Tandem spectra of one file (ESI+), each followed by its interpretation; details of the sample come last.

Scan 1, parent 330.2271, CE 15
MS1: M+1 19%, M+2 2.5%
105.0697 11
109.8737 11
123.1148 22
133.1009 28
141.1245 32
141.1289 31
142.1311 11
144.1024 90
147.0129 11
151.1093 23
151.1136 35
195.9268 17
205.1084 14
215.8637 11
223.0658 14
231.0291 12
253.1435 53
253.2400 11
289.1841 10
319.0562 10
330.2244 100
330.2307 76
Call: Ion formula probably C17H32NO5+. Estimated probability 0.60. Elutes at 5.0 min.
Assigned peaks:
  m/z 330.2307 C17H32NO5+ precursor
  m/z 330.2244 C17H32NO5+ precursor
  m/z 253.1435 C14H21O4+ loss of C3H11NO
  m/z 205.1084 C9H17O5+ loss of C8H15N
  m/z 144.1024 C7H14NO2+ loss of C10H18O3
  m/z 141.1289 C9H17O+ loss of C8H15NO4
  m/z 133.1009 C10H13+ loss of C7H19NO5
  m/z 105.0697 C8H9+

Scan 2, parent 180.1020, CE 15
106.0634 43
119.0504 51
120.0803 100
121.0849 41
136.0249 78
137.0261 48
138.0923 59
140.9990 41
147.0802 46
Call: Ion formula probably C10H14NO2+. The spectrum may be mixed. Elutes at 5.0 min.

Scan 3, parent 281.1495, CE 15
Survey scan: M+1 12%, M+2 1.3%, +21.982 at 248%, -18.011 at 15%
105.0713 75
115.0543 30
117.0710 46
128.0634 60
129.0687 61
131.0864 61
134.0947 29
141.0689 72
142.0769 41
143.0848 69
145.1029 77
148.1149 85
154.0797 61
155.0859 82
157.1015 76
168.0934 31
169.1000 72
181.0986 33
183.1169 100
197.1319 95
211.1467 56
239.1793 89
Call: Likely formula C14H20N2O4 ([M+H]+, ion C14H21N2O4+). Likely class: Carboxylic acids and derivatives. A better scan would help confirm this. Estimated probability 0.73. Elutes at 4.7 min.
Assigned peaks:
  m/z 181.0986 C9H13N2O2+ loss of C5H8O2
  m/z 169.1000 C13H13+ loss of CH8N2O4
  m/z 157.1015 C12H13+ loss of C2H8N2O4
  m/z 155.0859 C12H11+ loss of C2H10N2O4
  m/z 143.0848 C11H11+ loss of C3H10N2O4
  m/z 141.0689 C11H9+ loss of C3H12N2O4
  m/z 131.0864 C10H11+ loss of C4H10N2O4
  m/z 129.0687 C10H9+ loss of C4H12N2O4
  m/z 117.0710 C9H9+ loss of C5H12N2O4
  m/z 115.0543 C9H7+ loss of C5H14N2O4
  m/z 105.0713 C8H9+ loss of C6H12N2O4
Candidates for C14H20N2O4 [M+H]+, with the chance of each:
  CC(=O)NC1C=CC(CCC(NC(C)=O)C(=O)O)C=C1 9%
  CC(=O)NC(CCCCn1cccc1C(C)=O)C(=O)O (in silico) 4%
  none of these 87%

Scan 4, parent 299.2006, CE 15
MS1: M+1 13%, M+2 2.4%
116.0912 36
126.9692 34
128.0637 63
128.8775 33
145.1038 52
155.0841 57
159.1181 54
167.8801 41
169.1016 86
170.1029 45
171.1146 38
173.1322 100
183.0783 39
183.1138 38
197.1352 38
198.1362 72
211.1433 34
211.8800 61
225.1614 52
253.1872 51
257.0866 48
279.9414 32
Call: Ion formula probably C20H27O2+. Some main peaks are unassigned, so the spectrum may be mixed. Elutes at 5.3 min.

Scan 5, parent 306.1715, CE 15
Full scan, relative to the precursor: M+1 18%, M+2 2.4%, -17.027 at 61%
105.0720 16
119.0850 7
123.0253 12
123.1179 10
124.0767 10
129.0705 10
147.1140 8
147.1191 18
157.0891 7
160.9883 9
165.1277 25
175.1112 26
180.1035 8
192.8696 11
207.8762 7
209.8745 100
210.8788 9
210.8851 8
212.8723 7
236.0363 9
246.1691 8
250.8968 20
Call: Ion formula probably C17H24NO4+. A better scan would help confirm this. Some main peaks are unassigned, so the spectrum may be mixed. Elutes at 5.0 min.

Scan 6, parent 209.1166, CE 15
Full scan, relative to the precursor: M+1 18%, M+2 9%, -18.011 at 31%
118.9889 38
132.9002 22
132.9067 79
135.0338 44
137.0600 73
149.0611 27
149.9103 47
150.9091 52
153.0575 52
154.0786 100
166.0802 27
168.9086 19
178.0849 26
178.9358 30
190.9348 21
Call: Ion formula probably C12H17O3+. A better scan would help confirm this. Some main peaks are unassigned, so the spectrum may be mixed. Elutes at 5.1 min.

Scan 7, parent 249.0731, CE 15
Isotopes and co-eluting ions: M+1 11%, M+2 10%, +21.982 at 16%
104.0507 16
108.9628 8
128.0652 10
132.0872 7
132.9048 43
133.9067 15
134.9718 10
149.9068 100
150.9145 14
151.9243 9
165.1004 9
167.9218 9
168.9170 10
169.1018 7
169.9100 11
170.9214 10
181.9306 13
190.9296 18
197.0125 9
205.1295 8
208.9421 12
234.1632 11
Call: Unknown. Elutes at 4.9 min.

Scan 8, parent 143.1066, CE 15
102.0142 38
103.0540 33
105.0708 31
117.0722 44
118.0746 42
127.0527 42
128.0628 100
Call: Ion formula probably C8H15O2+. Some main peaks are unassigned, so the spectrum may be mixed. The spectrum may be mixed. Elutes at 4.7 min.

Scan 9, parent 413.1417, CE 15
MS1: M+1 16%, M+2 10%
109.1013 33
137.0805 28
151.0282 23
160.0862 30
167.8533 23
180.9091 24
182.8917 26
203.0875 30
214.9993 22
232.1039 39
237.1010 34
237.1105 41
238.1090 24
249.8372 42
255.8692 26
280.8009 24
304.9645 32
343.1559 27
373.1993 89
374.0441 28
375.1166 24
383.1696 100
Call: Losses from the precursor: C6H8O6 to 237.1105. Fragments with one fitting formula: 109.1013 C8H13+. Elutes at 5.0 min.

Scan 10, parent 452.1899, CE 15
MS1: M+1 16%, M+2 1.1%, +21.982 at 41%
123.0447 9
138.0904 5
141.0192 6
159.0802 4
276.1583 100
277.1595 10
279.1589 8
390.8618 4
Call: Likely formula C22H29NO9 ([M+H]+, ion C22H30NO9+). Estimated probability 0.87. Elutes at 5.1 min.
Assigned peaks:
  m/z 279.1589 C16H23O4+ loss of C6H7NO5
  m/z 276.1583 C16H22NO3+ loss of C6H8O6
  m/z 159.0802 C11H11O+
  m/z 141.0192 C6H5O4+
  m/z 138.0904 C8H12NO+
  m/z 123.0447 C7H7O2+
Candidates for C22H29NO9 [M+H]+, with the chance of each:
  O=C(O)C1OC(Oc2cc(CCC=CC(=O)N3CCCCC3)ccc2O)C(O)C(O)C1O (in silico) 8%
  O=C(O)C1OC(Oc2ccc(CCC=CC(=O)N3CCCCC3)cc2O)C(O)C(O)C1O (in silico) 3%
  none of these 89%

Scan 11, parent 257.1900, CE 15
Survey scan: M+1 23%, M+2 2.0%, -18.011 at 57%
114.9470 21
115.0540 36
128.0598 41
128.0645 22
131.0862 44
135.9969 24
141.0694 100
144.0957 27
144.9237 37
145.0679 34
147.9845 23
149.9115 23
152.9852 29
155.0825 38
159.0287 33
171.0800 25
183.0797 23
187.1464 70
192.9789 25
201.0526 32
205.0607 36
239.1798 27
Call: Losses from the precursor: H2O to 239.1798. Fragments with one fitting formula: 131.0862 C10H11+. Elutes at 4.5 min.

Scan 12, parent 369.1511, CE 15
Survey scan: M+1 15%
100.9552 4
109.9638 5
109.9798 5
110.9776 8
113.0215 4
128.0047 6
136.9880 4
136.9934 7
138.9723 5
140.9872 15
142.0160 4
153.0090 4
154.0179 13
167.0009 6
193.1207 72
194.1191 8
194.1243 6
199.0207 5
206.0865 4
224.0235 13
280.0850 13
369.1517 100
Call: Ion formula probably C16H26NaO8+. A better scan would help confirm this. Estimated probability 0.86. Elutes at 4.5 min.
Assigned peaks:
  m/z 369.1517 C16H26NaO8+ precursor
  m/z 199.0207 C6H8NaO6+ loss of C10H18O2
  m/z 193.1207 C10H18NaO2+ loss of C6H8O6
  m/z 113.0215 C3H6NaO3+

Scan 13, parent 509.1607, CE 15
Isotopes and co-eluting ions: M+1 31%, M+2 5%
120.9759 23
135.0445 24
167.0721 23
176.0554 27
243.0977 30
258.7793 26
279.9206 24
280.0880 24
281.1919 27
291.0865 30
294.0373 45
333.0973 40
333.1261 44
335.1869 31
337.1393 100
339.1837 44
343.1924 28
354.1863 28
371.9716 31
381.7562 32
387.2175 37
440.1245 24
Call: Ion formula probably C22H30NaO12+. A better scan would help confirm this. Elutes at 4.6 min.

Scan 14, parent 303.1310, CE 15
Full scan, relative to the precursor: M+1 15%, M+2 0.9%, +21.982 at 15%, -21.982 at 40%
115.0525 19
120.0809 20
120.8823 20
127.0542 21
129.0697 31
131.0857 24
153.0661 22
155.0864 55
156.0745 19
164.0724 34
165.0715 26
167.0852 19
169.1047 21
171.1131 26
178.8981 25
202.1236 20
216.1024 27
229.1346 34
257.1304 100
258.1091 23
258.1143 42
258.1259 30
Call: The ion is C14H20N2NaO4+. Another ion of the same compound would help confirm this. Elutes at 4.7 min.

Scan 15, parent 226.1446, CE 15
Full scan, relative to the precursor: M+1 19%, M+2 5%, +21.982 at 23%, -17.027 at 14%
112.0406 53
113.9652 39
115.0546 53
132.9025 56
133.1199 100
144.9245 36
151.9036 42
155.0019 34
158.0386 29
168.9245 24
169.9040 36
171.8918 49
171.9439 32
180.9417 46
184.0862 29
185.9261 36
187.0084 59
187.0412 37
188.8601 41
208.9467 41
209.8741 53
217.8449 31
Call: Ion formula probably C12H20NO3+. A better scan would help confirm this. Some main peaks are unassigned, so the spectrum may be mixed. Elutes at 5.3 min.

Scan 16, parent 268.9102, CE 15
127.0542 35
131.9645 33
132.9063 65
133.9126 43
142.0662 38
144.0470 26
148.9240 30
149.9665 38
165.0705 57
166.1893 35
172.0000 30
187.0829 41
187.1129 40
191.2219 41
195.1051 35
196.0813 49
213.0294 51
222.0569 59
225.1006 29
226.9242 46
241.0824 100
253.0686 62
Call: No confident match or formula. The spectrum may be mixed. Elutes at 5.0 min.

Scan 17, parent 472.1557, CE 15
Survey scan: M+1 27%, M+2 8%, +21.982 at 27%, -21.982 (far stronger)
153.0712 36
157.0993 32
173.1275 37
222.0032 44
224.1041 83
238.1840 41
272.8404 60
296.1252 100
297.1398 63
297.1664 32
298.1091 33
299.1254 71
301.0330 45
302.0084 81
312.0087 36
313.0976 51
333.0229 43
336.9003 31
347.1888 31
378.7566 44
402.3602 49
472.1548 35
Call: Ion formula probably C22H27NNaO9+. Another ion of the same compound would help confirm this. Estimated probability 0.69. Elutes at 5.3 min.
Assigned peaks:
  m/z 472.1548 C22H27NNaO9+ precursor
  m/z 299.1254 C16H20NaO4+ loss of C6H7NO5
  m/z 298.1091 C17H16NO4+ loss of C5H11NaO5
  m/z 296.1252 C16H19NNaO3+ loss of C6H8O6
  m/z 224.1041 C13H15NNaO+
  m/z 153.0712 C12H9+

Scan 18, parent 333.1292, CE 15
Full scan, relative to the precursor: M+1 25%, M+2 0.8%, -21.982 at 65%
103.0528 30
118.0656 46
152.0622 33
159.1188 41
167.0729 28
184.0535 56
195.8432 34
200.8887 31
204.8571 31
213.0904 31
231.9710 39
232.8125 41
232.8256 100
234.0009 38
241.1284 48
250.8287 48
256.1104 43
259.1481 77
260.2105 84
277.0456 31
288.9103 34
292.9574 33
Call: Ion formula probably C16H22NaO6+. Another ion of the same compound would help confirm this. Some main peaks are unassigned, so the spectrum may be mixed. Elutes at 4.8 min.

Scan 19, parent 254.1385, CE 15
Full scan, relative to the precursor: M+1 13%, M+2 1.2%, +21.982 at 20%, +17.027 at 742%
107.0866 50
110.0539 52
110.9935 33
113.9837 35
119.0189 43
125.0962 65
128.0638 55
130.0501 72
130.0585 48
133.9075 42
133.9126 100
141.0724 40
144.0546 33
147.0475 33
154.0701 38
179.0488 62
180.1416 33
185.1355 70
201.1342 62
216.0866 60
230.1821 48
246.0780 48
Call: The ion is C13H20NO4+. Another ion of the same compound would help confirm this. Some main peaks are unassigned, so the spectrum may be mixed. Elutes at 4.5 min.

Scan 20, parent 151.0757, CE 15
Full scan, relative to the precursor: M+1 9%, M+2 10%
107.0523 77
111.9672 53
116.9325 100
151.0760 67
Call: The ion is C9H11O2+. A better scan would help confirm this. Some main peaks are unassigned, so the spectrum may be mixed. Elutes at 5.1 min.

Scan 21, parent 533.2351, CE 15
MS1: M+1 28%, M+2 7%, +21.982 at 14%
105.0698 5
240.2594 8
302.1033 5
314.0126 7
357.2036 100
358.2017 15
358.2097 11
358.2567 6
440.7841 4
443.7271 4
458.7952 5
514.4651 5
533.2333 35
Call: Ion formula probably C26H38NaO10+. Estimated probability 0.60. Elutes at 5.3 min.
Assigned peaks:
  m/z 533.2333 C26H38NaO10+ precursor
  m/z 357.2036 C20H30NaO4+ loss of C6H8O6
  m/z 105.0698 C8H9+

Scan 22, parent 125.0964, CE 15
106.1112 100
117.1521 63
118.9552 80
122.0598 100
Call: Ion formula probably C8H13O+. Some main peaks are unassigned, so the spectrum may be mixed. The spectrum may be mixed. Elutes at 4.9 min.

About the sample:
MS platform: Waters SYNAPT G2-S
